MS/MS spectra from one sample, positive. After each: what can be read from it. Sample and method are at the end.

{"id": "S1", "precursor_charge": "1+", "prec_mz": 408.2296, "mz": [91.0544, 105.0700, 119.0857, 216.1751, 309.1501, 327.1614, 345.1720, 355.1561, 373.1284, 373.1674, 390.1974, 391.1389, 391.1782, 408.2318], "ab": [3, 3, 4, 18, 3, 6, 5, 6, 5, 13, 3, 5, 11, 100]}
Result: Low-mass fragments fit 119.0857 C9H11+, 105.0700 C8H9+, 91.0544 C7H7+. Commonly read as 91.0544 (benzyl or tropylium), though other structures fit. Formula: undetermined. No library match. RT 6.1 min.

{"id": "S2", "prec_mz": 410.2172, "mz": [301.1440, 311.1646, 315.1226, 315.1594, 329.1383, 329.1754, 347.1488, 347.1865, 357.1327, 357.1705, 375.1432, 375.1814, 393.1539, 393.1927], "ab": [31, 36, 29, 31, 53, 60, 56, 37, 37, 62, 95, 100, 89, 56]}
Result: Formula: undetermined. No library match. RT 6.4 min.

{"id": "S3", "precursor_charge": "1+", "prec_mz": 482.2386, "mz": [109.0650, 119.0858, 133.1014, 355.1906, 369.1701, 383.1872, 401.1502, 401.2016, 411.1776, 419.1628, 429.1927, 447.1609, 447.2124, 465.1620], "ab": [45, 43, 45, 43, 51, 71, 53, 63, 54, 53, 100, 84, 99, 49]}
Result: Ion C24H36NO9+, likely [M+NH4]+ of C24H32O9; structure open. (p = 0.92). RT 6.5 min.
Fragment ions: 369.1701 C22H25O5+ | 355.1906 C22H27O4+ | 133.1014 C10H13+ | 119.0858 C9H11+ | 109.0650 C7H9O+

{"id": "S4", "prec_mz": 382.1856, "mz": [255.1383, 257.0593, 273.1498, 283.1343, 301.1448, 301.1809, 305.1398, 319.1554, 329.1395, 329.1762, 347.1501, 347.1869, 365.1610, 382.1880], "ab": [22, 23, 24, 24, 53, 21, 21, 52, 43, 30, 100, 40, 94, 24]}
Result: Ion C19H28NO7+, likely [M+NH4]+ of C19H24O7; structure open. RT 6.1 min.

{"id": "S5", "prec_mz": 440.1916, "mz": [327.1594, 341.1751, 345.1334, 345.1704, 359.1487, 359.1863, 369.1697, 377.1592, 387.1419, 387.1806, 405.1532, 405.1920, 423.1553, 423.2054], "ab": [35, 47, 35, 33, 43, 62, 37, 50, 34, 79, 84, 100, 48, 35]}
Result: The ion is C21H30NO9+. (p = 0.99). RT 6.4 min.
Fragment ions: 377.1592 C20H25O7+ (loss of CH5NO2) | 359.1487 C20H23O6+ (loss of CH7NO3) | 345.1704 C20H25O5+ (loss of CH5NO4) | 345.1334 C19H21O6+ (loss of C2H9NO3) | 327.1594 C20H23O4+

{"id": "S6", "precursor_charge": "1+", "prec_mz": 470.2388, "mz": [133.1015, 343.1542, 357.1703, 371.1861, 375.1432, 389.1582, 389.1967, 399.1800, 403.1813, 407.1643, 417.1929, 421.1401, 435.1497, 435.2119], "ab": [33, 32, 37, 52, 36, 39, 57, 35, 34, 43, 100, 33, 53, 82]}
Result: Ion C23H36NO9+, likely [M+NH4]+ of C23H32O9; structure open. (p = 0.95). RT 6.7 min.
Fragment ions: 399.1800 C23H27O6+ (loss of H9NO3) | 389.1967 C22H29O6+ (loss of CH7NO3) | 375.1432 C20H23O7+ (loss of C3H13NO2) | 371.1861 C22H27O5+ (loss of CH9NO4) | 357.1703 C21H25O5+ | 343.1542 C20H23O5+ | 133.1015 C10H13+

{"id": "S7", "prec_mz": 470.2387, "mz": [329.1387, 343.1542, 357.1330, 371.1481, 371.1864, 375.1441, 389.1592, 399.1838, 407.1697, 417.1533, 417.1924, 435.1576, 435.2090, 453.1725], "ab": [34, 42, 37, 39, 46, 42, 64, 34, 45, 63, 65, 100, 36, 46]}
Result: Ion C23H36NO9+, likely [M+NH4]+ of C23H32O9; structure open. (p = 0.92). RT 6.1 min.
Fragment ions: 417.1924 C23H29O7+ (loss of 2 H2O + NH3) | 407.1697 C21H27O8+ (loss of C2H9NO) | 389.1592 C21H25O7+ (loss of C2H11NO2) | 375.1441 C20H23O7+ (loss of C3H13NO2) | 371.1864 C22H27O5+ (loss of CH9NO4) | 371.1481 C21H23O6+ (loss of C2H13NO3) | 357.1330 C20H21O6+ | 343.1542 C20H23O5+

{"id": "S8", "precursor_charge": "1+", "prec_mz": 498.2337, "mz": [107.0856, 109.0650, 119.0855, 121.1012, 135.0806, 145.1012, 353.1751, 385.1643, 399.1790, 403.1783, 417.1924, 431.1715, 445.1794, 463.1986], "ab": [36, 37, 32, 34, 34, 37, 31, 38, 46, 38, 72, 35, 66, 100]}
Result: The ion is C24H36NO10+. (p = 1.00). RT 6.5 min.
Fragment ions: 431.1715 C23H27O8+ (loss of CH9NO2) | 417.1924 C23H29O7+ (loss of CH7NO3) | 385.1643 C22H25O6+ | 353.1751 C22H25O4+ | 145.1012 C11H13+ | 135.0806 C9H11O+ | 121.1012 C9H13+ | 119.0855 C9H11+ | 109.0650 C7H9O+ | 107.0856 C8H11+

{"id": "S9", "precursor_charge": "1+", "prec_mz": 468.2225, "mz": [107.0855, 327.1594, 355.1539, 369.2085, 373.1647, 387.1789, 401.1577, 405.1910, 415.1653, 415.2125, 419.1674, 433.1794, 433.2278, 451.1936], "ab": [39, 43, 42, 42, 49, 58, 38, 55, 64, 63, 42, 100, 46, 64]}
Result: Ion C23H34NO9+, likely [M+NH4]+ of C23H30O9; structure open. (p = 0.97). RT 7.1 min.
Fragment ions: 405.1910 C22H29O7+ (loss of CH5NO2) | 373.1647 C21H25O6+ (loss of C2H9NO3) | 355.1539 C21H23O5+ | 327.1594 C20H23O4+ | 107.0855 C8H11+

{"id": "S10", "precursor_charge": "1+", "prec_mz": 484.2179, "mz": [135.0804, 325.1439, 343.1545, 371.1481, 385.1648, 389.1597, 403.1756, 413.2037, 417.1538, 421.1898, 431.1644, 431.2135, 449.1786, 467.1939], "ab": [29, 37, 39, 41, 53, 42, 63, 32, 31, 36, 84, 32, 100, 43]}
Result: The ion is C23H34NO10+. (p = 0.95). RT 6.1 min.
Fragment ions: 417.1538 C22H25O8+ (loss of CH9NO2) | 413.2037 C20H31NO8+• | 403.1756 C22H27O7+ (loss of CH7NO3) | 389.1597 C21H25O7+ (loss of C2H9NO3) | 385.1648 C22H25O6+ (loss of CH9NO4) | 371.1481 C21H23O6+ | 343.1545 C20H23O5+ | 325.1439 C20H21O4+ | 135.0804 C9H11O+

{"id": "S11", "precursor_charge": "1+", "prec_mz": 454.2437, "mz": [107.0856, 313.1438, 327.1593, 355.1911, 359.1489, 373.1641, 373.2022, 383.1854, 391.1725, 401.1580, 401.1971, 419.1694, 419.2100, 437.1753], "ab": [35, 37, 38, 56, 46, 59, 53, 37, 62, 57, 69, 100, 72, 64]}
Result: Ion C23H36NO8+, likely [M+NH4]+ of C23H32O8; structure open. (p = 0.97). RT 6.9 min.
Fragment ions: 401.1971 C23H29O6+ (loss of 2 H2O + NH3) | 383.1854 C23H27O5+ (loss of H9NO3) | 373.2022 C22H29O5+ (loss of CH7NO3) | 373.1641 C21H25O6+ (loss of C2H11NO2) | 359.1489 C20H23O6+ (loss of C3H13NO2) | 355.1911 C22H27O4+ (loss of CH9NO4) | 327.1593 C20H23O4+ | 107.0856 C8H11+

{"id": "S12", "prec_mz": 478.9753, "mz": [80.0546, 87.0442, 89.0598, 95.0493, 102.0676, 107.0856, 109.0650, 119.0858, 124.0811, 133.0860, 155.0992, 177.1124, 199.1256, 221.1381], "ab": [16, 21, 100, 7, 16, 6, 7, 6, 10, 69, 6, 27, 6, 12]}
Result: Low-mass fragments fit 133.0860 C6H13O3+, 119.0858 C9H11+, 109.0650 C7H9O+, 107.0856 C8H11+, 95.0493 C6H7O+, 89.0598 C4H9O2+, 87.0442 C4H7O2+. Commonly read as 133.0860 (polyethylene glycol unit), 89.0598 (polyethylene glycol unit), though other structures fit. Formula: undetermined. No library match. RT 6.2 min.

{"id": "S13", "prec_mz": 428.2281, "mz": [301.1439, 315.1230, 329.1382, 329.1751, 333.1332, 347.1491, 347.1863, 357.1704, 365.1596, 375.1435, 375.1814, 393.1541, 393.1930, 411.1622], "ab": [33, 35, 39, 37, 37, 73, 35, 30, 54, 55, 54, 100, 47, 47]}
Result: Ion C21H34NO8+, likely [M+NH4]+ of C21H30O8; structure open. (p = 0.94). RT 6.0 min.
Fragment ions: 375.1814 C21H27O6+ (loss of 2 H2O + NH3) | 365.1596 C19H25O7+ (loss of C2H9NO) | 357.1704 C21H25O5+ (loss of H9NO3) | 347.1863 C20H27O5+ (loss of CH7NO3) | 347.1491 C19H23O6+ (loss of C2H11NO2) | 333.1332 C18H21O6+ (loss of C3H13NO2) | 329.1751 C20H25O4+ (loss of CH9NO4) | 329.1382 C19H21O5+ (loss of C2H13NO3) | 315.1230 C18H19O5+ | 301.1439 C18H21O4+

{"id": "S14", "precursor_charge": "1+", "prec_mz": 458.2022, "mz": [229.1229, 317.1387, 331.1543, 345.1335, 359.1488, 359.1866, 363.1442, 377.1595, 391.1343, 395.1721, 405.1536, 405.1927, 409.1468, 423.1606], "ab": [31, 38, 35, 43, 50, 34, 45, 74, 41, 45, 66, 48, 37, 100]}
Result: Ion C21H32NO10+, likely [M+NH4]+ of C21H28O10; structure open. (p = 0.96). RT 6.1 min.
Fragment ions: 405.1536 C21H25O8+ (loss of 2 H2O + NH3) | 377.1595 C20H25O7+ (loss of CH7NO3) | 363.1442 C19H23O7+ (loss of C2H9NO3) | 359.1488 C20H23O6+ (loss of CH9NO4) | 345.1335 C19H21O6+ | 331.1543 C19H23O5+ | 317.1387 C18H21O5+ | 229.1229 C15H17O2+

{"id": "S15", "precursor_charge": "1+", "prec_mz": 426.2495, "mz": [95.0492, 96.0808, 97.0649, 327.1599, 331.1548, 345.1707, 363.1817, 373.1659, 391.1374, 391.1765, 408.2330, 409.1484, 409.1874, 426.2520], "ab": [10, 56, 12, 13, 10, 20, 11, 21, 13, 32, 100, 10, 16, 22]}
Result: Tentative composition C22H36NO7+. This scan alone may not settle the call. RT 6.2 min.

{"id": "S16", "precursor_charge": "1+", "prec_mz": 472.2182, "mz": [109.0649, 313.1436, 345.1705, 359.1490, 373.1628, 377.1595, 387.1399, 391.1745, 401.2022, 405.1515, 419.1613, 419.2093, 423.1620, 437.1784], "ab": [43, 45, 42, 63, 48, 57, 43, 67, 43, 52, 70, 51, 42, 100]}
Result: Ion C22H34NO10+, likely [M+NH4]+ of C22H30O10; structure open. (p = 0.94). RT 6.6 min.
Fragment ions: 391.1745 C21H27O7+ (loss of CH7NO3) | 377.1595 C20H25O7+ (loss of C2H9NO3) | 359.1490 C20H23O6+ | 345.1705 C20H25O5+ | 313.1436 C19H21O4+ | 109.0649 C7H9O+

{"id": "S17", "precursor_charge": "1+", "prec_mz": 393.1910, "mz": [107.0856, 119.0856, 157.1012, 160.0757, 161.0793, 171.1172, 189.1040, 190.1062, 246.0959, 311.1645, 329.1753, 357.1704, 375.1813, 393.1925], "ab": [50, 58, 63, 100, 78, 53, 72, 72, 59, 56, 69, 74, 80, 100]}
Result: Tentative composition C21H29O7+. (p = 0.53). RT 6.9 min.
Fragment ions: 393.1925 C21H29O7+ precursor | 375.1813 C21H27O6+ (loss of H2O) | 357.1704 C21H25O5+ (loss of 2 H2O) | 329.1753 C20H25O4+ (loss of CH2O2 + H2O) | 311.1645 C20H23O3+ (loss of CH6O4) | 171.1172 C13H15+ | 157.1012 C12H13+ | 119.0856 C9H11+ | 107.0856 C8H11+

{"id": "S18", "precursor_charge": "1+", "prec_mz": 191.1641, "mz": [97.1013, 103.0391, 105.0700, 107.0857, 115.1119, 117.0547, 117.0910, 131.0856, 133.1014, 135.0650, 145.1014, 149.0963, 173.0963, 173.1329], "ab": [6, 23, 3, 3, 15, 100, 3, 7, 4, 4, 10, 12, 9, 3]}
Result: The ion is C10H23O3+. This scan alone may not settle the call. Much of the strong signal is not assigned to this ion. RT 7.1 min.

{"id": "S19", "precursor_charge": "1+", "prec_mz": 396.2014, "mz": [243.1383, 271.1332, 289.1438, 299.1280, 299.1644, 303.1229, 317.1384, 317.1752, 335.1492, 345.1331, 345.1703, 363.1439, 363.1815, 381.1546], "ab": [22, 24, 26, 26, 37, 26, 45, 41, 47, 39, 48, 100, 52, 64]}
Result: Ion C20H30NO7+, likely [M+NH4]+ of C20H26O7; structure open. (p = 0.87). RT 5.9 min.
Fragment ions: 335.1492 C18H23O6+ (loss of C2H7NO) | 317.1752 C19H25O4+ (loss of CH5NO3) | 317.1384 C18H21O5+ (loss of C2H9NO2) | 303.1229 C17H19O5+ (loss of C3H11NO2) | 299.1644 C19H23O3+ (loss of CH7NO4) | 299.1280 C18H19O4+ (loss of C2H11NO3) | 289.1438 C17H21O4+ | 271.1332 C17H19O3+ | 243.1383 C16H19O2+

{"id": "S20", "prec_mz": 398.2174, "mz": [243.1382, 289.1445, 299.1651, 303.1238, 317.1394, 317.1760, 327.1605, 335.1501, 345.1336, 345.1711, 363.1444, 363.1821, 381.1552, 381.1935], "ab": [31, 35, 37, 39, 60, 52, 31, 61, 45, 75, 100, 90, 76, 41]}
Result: Ion C20H32NO7+, likely [M+NH4]+ of C20H28O7; structure open. RT 6.2 min.

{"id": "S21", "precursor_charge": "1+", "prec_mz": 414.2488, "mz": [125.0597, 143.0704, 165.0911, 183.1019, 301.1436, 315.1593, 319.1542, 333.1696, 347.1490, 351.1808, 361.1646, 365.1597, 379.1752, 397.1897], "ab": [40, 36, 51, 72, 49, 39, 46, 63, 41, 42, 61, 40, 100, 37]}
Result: The ion is C21H36NO7+. (p = 0.95). RT 7.1 min.
Fragment ions: 351.1808 C19H27O6+ (loss of C2H9NO) | 333.1696 C19H25O5+ (loss of C2H11NO2) | 319.1542 C18H23O5+ (loss of C3H13NO2) | 315.1593 C19H23O4+ (loss of C2H13NO3) | 301.1436 C18H21O4+ | 183.1019 C10H15O3+ | 165.0911 C10H13O2+ | 143.0704 C7H11O3+ | 125.0597 C7H9O2+

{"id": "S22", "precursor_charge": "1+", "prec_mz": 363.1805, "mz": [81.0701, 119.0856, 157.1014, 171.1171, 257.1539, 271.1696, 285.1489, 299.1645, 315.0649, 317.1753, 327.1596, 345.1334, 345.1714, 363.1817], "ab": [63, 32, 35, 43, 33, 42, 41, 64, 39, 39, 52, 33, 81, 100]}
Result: Ion C20H27O6+, likely [M+H]+ of C20H26O6; structure open. (p = 0.91). RT 6.3 min.
Fragment ions: 363.1817 C20H27O6+ precursor | 327.1596 C20H23O4+ (loss of 2 H2O) | 317.1753 C19H25O4+ (loss of CH2O2) | 299.1645 C19H23O3+ (loss of CH2O2 + H2O) | 285.1489 C18H21O3+ (loss of C2H6O3) | 271.1696 C18H23O2+ (loss of C2H4O4) | 257.1539 C17H21O2+ | 171.1171 C13H15+ | 157.1014 C12H13+ | 119.0856 C9H11+ | 81.0701 C6H9+

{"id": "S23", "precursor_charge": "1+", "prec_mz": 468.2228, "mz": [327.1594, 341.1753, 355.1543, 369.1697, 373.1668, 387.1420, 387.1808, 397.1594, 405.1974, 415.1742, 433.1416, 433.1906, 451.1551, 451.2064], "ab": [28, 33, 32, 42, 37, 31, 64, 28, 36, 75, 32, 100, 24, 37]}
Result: The ion is C23H34NO9+. (p = 0.99). RT 6.2 min.
Fragment ions: 415.1742 C23H27O7+ (loss of 2 H2O + NH3) | 387.1808 C22H27O6+ (loss of CH7NO3) | 369.1697 C22H25O5+ (loss of CH9NO4) | 355.1543 C21H23O5+ | 341.1753 C21H25O4+ | 327.1594 C20H23O4+

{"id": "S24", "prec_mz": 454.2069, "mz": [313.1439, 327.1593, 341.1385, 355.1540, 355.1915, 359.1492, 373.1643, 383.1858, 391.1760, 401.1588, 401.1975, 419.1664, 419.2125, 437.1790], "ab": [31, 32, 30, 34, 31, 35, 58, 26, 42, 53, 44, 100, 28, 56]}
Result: Ion C22H32NO9+, likely [M+NH4]+ of C22H28O9; structure open. (p = 0.98). RT 6.3 min.
Fragment ions: 401.1588 C22H25O7+ (loss of 2 H2O + NH3) | 391.1760 C21H27O7+ (loss of CH5NO2) | 373.1643 C21H25O6+ (loss of CH7NO3) | 359.1492 C20H23O6+ (loss of C2H9NO3) | 355.1540 C21H23O5+ (loss of CH9NO4) | 341.1385 C20H21O5+ | 327.1593 C20H23O4+ | 313.1439 C19H21O4+

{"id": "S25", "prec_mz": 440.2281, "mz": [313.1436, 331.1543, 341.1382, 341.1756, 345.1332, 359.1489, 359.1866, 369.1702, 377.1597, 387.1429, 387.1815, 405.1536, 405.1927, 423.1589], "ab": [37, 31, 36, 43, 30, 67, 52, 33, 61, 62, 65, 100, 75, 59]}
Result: Ion C22H34NO8+, likely [M+NH4]+ of C22H30O8; structure open. (p = 0.94). RT 6.0 min.
Fragment ions: 387.1815 C22H27O6+ (loss of 2 H2O + NH3) | 377.1597 C20H25O7+ (loss of C2H9NO) | 369.1702 C22H25O5+ (loss of H9NO3) | 359.1866 C21H27O5+ (loss of CH7NO3) | 359.1489 C20H23O6+ (loss of C2H11NO2) | 345.1332 C19H21O6+ (loss of C3H13NO2) | 341.1756 C21H25O4+ (loss of CH9NO4) | 341.1382 C20H21O5+ (loss of C2H13NO3) | 331.1543 C19H23O5+ | 313.1436 C19H21O4+

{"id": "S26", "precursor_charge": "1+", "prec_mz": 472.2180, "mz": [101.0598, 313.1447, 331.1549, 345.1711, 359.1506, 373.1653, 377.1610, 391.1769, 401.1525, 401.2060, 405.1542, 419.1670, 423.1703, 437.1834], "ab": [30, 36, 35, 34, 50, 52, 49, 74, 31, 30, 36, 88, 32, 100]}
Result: The ion is C22H34NO10+. (p = 0.99). RT 6.2 min.
Fragment ions: 405.1542 C21H25O8+ (loss of CH9NO2) | 401.2060 C19H31NO8+• | 377.1610 C20H25O7+ (loss of C2H9NO3) | 373.1653 C21H25O6+ (loss of CH9NO4) | 345.1711 C20H25O5+ | 331.1549 C19H23O5+ | 313.1447 C19H21O4+ | 101.0598 C5H9O2+

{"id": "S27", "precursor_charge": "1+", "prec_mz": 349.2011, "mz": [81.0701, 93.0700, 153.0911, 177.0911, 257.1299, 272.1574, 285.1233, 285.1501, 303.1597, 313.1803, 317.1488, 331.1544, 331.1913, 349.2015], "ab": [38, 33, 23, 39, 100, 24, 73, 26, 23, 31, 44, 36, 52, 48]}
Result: Ion C20H29O5+, likely [M+H]+ of C20H28O5; structure open. (p = 0.85). RT 7.0 min.
Fragment ions: 349.2015 C20H29O5+ precursor | 331.1913 C20H27O4+ (loss of H2O) | 313.1803 C20H25O3+ (loss of 2 H2O) | 303.1597 C18H23O4+ (loss of C2H6O) | 177.0911 C11H13O2+ | 153.0911 C9H13O2+ | 93.0700 C7H9+ | 81.0701 C6H9+

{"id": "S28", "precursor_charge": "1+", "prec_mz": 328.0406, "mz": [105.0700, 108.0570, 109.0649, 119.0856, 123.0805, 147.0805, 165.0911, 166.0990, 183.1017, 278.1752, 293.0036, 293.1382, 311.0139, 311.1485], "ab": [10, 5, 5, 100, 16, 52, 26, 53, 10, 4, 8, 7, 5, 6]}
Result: Low-mass fragments fit 123.0805 C8H11O+, 119.0856 C9H11+, 109.0649 C7H9O+, 105.0700 C8H9+. Ranked ion formulas (unconfirmed): C14H15ClNO4S+ 0.41. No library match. RT 7.0 min.

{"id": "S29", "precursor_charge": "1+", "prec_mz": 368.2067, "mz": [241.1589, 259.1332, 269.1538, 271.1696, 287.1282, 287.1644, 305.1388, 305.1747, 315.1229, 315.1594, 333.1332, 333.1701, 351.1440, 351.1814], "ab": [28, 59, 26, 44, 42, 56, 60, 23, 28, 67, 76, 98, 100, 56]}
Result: Ion C19H30NO6+, likely [M+NH4]+ of C19H26O6; structure open. (p = 1.00). RT 6.0 min.
Fragment ions: 351.1814 C19H27O6+ (loss of NH3) | 333.1701 C19H25O5+ (loss of H2O + NH3) | 315.1594 C19H23O4+ (loss of 2 H2O + NH3) | 305.1747 C18H25O4+ (loss of CH5NO2) | 305.1388 C17H21O5+ (loss of C2H9NO) | 287.1644 C18H23O3+ (loss of CH7NO3) | 287.1282 C17H19O4+ (loss of C2H11NO2) | 271.1696 C18H23O2+ (loss of CH7NO4) | 269.1538 C18H21O2+ (loss of CH9NO4) | 259.1332 C16H19O3+ | 241.1589 C17H21O+

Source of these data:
Source given for the study: environmental samples
Instrument: Q Exactive
Study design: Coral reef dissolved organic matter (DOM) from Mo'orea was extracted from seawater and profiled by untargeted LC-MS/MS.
Setting: coral reef, Mo'orea
Material: seawater DOM (PPL extract)
Method: Q Exactive LC-MS/MS, PPL extract
Dataset: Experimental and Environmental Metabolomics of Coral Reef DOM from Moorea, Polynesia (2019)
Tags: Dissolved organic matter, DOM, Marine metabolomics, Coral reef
